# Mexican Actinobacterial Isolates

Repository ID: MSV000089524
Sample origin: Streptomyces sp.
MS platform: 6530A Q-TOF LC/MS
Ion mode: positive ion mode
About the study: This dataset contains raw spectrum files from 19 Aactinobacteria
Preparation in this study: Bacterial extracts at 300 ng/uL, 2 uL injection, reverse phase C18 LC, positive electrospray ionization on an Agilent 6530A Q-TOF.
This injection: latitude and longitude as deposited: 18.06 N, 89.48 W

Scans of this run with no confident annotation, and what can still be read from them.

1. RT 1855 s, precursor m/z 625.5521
strong (>30%): 115.086 [C5H11N2O+] 116.070 [C5H10NO2+]
medium (5-30%): 70.063 296.054 333.286 352.275 387.333 545.690
Annotation?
C37H73N2O5+; most likely C37H72N2O5 as [M+H]+. No structure assigned. A better scan would help confirm this. Confidence 0.91.
Chance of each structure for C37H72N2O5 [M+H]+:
Ornithine-containing lipid, CC(C)CCCCCCCCCCCC(=O)OC(CCCCCCCCCCCC(C)C)CC(=O)NC(CCCN)C(=O)O 0.12
5-amino-2-(9-decanoyloxydocosanoylamino)pentanoic acid, CCCCCCCCCCCCCC(CCCCCCCC(=O)NC(CCCN)C(=O)O)OC(=O)CCCCCCCCC 0.03
CCCCCCCCCCCCCCCC(=O)OC(CCCCCCCC)CCCCCCC(=O)NC(CCCN)C(=O)O 0.03
other 0.82

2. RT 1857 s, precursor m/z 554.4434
strong (>30%): 95.084 [C7H11+] 283.264 [C18H35O2+] 340.318 [C21H42NO2+]
medium (5-30%): 128.102 133.048 [C5H9O4+] 302.012 340.829
weak (<5%): 81.064
What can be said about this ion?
Ion formula C32H60NO6+; adduct and structure open. A better scan would help confirm this. Confidence 0.94.

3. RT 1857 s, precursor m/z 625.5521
strong (>30%): 70.066 [C4H8N+] 115.085 [C5H11N2O+] 333.286
medium (5-30%): 70.103 116.070 [C5H10NO2+]
Which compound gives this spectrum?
C37H73N2O5+; most likely C37H72N2O5 as [M+H]+. No structure assigned. Confidence 0.82.
Chance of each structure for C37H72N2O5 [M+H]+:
CCCCCCCCCCCCCCCC(=O)OC(CCCCCCCCCCCCC)CC(=O)NC(CCCN)C(=O)O 0.16
Ornithine-containing lipid, CC(C)CCCCCCCCCCCC(=O)OC(CCCCCCCCCCCC(C)C)CC(=O)NC(CCCN)C(=O)O 0.06
5-amino-2-(9-decanoyloxydocosanoylamino)pentanoic acid, CCCCCCCCCCCCCC(CCCCCCCC(=O)NC(CCCN)C(=O)O)OC(=O)CCCCCCCCC 0.05
5-amino-2-(9-undecanoyloxyhenicosanoylamino)pentanoic acid, CCCCCCCCCCCCC(CCCCCCCC(=O)NC(CCCN)C(=O)O)OC(=O)CCCCCCCCCC 0.05
5-amino-2-(7-docosanoyloxydecanoylamino)pentanoic acid, CCCCCCCCCCCCCCCCCCCCCC(=O)OC(CCC)CCCCCC(=O)NC(CCCN)C(=O)O 0.05
other 0.63

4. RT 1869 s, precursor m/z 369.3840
strong (>30%): 324.327 [C21H42NO+ loss of C2H7N]
medium (5-30%): 71.084 [C5H11+] 85.108 97.102 [C7H13+]
Best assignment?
Best ion formula, uncertain: C23H49N2O+. Confidence 0.80.
Chance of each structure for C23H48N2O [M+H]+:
Stearamidopropyl dimethylamine, CCCCCCCCCCCCCCCCCC(=O)NCCCN(C)C 0.26
N-[3-(dimethylamino)propyl]-16-methylheptadecanamide, CC(C)CCCCCCCCCCCCCCC(=O)NCCCN(C)C 0.15
other 0.59

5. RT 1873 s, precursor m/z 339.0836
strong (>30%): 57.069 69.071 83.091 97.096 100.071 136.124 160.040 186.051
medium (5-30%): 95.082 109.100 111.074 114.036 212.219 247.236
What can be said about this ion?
Low-mass fragments fit 69.071 C5H9+, 57.069 C4H9+.

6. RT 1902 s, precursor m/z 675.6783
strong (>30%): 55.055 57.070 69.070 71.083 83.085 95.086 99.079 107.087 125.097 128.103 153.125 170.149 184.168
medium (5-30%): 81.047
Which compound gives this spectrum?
Candidate ion formulas, none certain: C44H87N2O2+ (64% of fragment height). Assuming C44H87N2O2+: main product ions: 184.168 C11H22NO+, 125.097 C8H13O+, 107.087 C8H11+, 99.079 C6H11O+, 95.086 C7H11+, 83.085 C6H11+, 69.070 C5H9+, 57.070 C4H9+, 55.055 C4H7+.

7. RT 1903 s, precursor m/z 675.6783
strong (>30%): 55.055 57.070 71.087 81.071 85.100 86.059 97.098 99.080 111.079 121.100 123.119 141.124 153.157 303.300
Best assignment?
Candidate ion formulas, none certain: C44H87N2O2+ (57% of fragment height). Assuming C44H87N2O2+: fragment formulas: 303.300 C17H39N2O2+, 121.100 C9H13+, 111.079 C7H11O+, 99.080 C6H11O+, 86.059 C4H8NO+, 85.100 C6H13+, 81.071 C6H9+, 71.087 C5H11+, 57.070 C4H9+, 55.055 C4H7+.

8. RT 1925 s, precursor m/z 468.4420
strong (>30%): 62.062 71.084 [C5H11+] 84.082 [C5H10N+] 311.294 [C20H39O2+] 368.350 [C23H46NO2+]
medium (5-30%): 214.096 328.289 368.687 468.442 [precursor]
What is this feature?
Best ion formula, uncertain: C29H58NO3+. Confidence 0.52.
Chance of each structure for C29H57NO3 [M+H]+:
CCCCCCCCCCCCCCCCCC(=O)OCCN1C(C)(C)CC(O)CC1(C)C 0.24
other 0.76

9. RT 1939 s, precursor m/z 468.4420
strong (>30%): 85.064 [C5H9O+] 311.308 328.320 [C20H42NO2+] 368.352 [C23H46NO2+] 468.447
medium (5-30%): 62.054 429.889
Identity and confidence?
Best ion formula, uncertain: C29H58NO3+. Confidence 0.73.
Chance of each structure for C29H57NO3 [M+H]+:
CCCCCCCCCCCCCCCCCCOC(=O)CN1C(C)(C)CC(O)CC1(C)C 0.20
CCCCCCCCCCCCCCCCCC(=O)OCCN1C(C)(C)CC(O)CC1(C)C 0.08
other 0.72

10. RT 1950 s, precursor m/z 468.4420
strong (>30%): 59.047 [C3H7O+] 311.299 368.353 [C23H46NO2+]
medium (5-30%): 102.089 123.108 128.108 [C7H14NO+] 272.945
Identity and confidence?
Best ion formula, uncertain: C29H58NO3+. A better scan would help confirm this. Confidence 0.72.
Chance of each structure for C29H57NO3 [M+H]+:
CCCCCCCCCCCCCCCCCC(=O)OCCN1C(C)(C)CC(O)CC1(C)C 0.21
other 0.79

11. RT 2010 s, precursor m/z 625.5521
strong (>30%): 67.054 [C5H7+] 70.064 [C4H8N+] 115.084
medium (5-30%): 121.114
weak (<5%): 163.902
Identity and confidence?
Best ion formula, uncertain: C37H73N2O5+. Likely class: Carboxylic acids and derivatives. Confidence 0.89.
Chance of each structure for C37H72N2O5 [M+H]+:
Ornithine-containing lipid, CC(C)CCCCCCCCCCCC(=O)OC(CCCCCCCCCCCC(C)C)CC(=O)NC(CCCN)C(=O)O 0.28
CCCCCCCCCCCCCCCC(=O)OC(CCCCCCCCCCCCC)CC(=O)NC(CCCN)C(=O)O 0.15
5-amino-2-(7-docosanoyloxydecanoylamino)pentanoic acid, CCCCCCCCCCCCCCCCCCCCCC(=O)OC(CCC)CCCCCC(=O)NC(CCCN)C(=O)O 0.04
5-amino-2-(9-decanoyloxydocosanoylamino)pentanoic acid, CCCCCCCCCCCCCC(CCCCCCCC(=O)NC(CCCN)C(=O)O)OC(=O)CCCCCCCCC 0.04
5-amino-2-(9-undecanoyloxyhenicosanoylamino)pentanoic acid, CCCCCCCCCCCCC(CCCCCCCC(=O)NC(CCCN)C(=O)O)OC(=O)CCCCCCCCCC 0.04
other 0.45

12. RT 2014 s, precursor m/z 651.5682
strong (>30%): 70.065 [C4H8N+] 115.086 [C5H11N2O+] 239.228
medium (5-30%): 116.071 [C5H10NO2+] 378.304 [C23H40NO3+] 397.341 [C23H45N2O3+]
Which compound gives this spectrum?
C39H75N2O5+; most likely C39H74N2O5 as [M+H]+. No structure assigned. Confidence 0.95.
Chance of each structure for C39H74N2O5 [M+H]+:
CCCCCCC=CCCCCCCCC(=O)OC(CCCCCCCCC)CCCCCCCC(=O)NC(CCCN)C(=O)O 0.15
CCCCCCCCC=CCCCC(CCCCCCCC(=O)NC(CCCN)C(=O)O)OC(=O)CCCCCCCCCCC 0.04
other 0.81

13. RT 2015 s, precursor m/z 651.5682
strong (>30%): 70.064 [C4H8N+] 81.068 [C6H9+] 115.088 [C5H11N2O+] 163.148 [C12H19+] 288.273
medium (5-30%): 116.070 [C5H10NO2+] 333.298 [C19H41O4+] 351.295 363.422 371.861 378.312
Which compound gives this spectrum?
C39H75N2O5+; most likely C39H74N2O5 as [M+H]+. No structure assigned. A better scan would help confirm this. Confidence 0.90.
Chance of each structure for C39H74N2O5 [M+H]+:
CCCCCCC=CCCCCCCCC(=O)OC(CCCCCCCCC)CCCCCCCC(=O)NC(CCCN)C(=O)O 0.12
CCCCCCCCC=CCCCC(CCCCCCCC(=O)NC(CCCN)C(=O)O)OC(=O)CCCCCCCCCCC 0.03
other 0.85

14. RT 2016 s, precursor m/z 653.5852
strong (>30%): 70.064 [C4H8N+] 115.085 [C5H11N2O+]
medium (5-30%): 83.084 [C6H11+] 116.070 [C5H10NO2+] 158.078 308.299 384.295 385.348
weak (<5%): 81.069 [C6H9+] 365.342 [C24H45O2+]
What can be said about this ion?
C39H77N2O5+; most likely C39H76N2O5 as [M+H]+. No structure assigned. Likely class: Carboxylic acids and derivatives. Confidence 0.97.
Chance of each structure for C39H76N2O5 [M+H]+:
CCCCCCCCCCCCCCCCC(=O)OC(CCCCCCCC)CCCCCCCC(=O)NC(CCCN)C(=O)O 0.10
CC(C)CCCCCCCCCCCCCC(=O)OC(CCCCCCCCCCCC(C)C)CC(=O)NC(CCCN)C(=O)O (in silico) 0.06
CCCCCCCCCCCCCCCCC(=O)OC(CCCCCCCCCCCCCC)CC(=O)NC(CCCN)C(=O)O 0.05
other 0.79

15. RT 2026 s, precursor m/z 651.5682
strong (>30%): 115.086 [C5H11N2O+]
medium (5-30%): 70.063 95.086 [C7H11+] 116.067 141.071 [C11H9+] 225.995 262.999 377.309
weak (<5%): 147.113 [C6H15N2O2+] 158.078 263.230 [C13H31N2O3+]
What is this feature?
[M+H]+ of C39H74N2O5; a weak lead is CCCCCCCCC=CCCCCCCCCCCCC(=O)OC(CCCCC)CCCCCC(=O)NC(CCCN)C(=O)O or something close to it. Likely class: Carboxylic acids and derivatives. Confidence 0.52.
